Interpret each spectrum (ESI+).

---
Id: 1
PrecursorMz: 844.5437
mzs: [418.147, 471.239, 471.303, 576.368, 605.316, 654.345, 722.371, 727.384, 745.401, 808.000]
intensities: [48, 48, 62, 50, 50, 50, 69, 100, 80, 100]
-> Best ion formula, uncertain: C50H74N3O8+. This ion alone may not settle the call. Observed at 330 s.

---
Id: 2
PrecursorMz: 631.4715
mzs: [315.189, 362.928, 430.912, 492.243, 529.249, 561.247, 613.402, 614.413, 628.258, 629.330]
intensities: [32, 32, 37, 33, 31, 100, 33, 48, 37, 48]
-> Best ion formula, uncertain: C40H64NaO4+. This scan alone may not settle the call. Observed at 489 s.

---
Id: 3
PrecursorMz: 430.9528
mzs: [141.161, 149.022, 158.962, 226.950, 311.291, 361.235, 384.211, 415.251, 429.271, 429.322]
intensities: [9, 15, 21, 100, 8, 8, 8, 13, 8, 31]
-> Likely inorganic or metal-containing ion. This scan alone may not settle the call. Confidence 0.74. Observed at 648 s.

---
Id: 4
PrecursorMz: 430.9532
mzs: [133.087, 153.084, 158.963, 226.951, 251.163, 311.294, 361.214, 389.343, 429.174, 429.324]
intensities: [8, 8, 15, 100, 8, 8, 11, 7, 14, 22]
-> Likely inorganic or metal-containing ion. This scan alone may not settle the call. Confidence 0.76. Observed at 685 s.

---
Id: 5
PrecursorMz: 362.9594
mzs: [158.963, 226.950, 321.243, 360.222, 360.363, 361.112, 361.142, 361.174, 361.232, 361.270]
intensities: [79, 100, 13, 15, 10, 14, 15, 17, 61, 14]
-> Likely inorganic or metal-containing ion. This scan alone may not settle the call. Confidence 0.71. Observed at 686 s.

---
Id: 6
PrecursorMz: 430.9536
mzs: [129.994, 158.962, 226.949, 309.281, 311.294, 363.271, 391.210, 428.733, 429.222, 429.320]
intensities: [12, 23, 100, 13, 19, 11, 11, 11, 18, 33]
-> Likely inorganic or metal-containing ion. This scan alone may not settle the call. Confidence 0.75. Observed at 716 s.

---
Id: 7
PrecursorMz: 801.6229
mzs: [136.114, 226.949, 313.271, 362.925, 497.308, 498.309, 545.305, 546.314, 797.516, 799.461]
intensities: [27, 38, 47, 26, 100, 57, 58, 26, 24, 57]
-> Best ion formula, uncertain: C45H87NO8P+. The selected precursor is its M+1 isotope peak. Observed at 719 s.

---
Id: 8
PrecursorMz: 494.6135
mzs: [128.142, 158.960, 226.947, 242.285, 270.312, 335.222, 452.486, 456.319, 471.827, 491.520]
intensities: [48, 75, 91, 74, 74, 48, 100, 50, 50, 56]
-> Likely inorganic or metal-containing ion. This scan alone may not settle the call. Confidence 0.63. Observed at 742 s.

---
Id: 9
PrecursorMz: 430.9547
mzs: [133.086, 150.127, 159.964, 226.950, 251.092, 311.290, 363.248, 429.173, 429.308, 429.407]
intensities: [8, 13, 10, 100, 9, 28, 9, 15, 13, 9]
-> Likely inorganic or metal-containing ion. This scan alone may not settle the call. Confidence 0.74. Observed at 746 s.

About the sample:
Organism: Cyanobacteria
Instrument: maXis
Preparation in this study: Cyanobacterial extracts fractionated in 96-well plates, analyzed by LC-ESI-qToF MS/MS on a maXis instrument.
Run details: method: LC-ESI-qToF MS/MS, maXis
Project: Cyanobacteria
MassIVE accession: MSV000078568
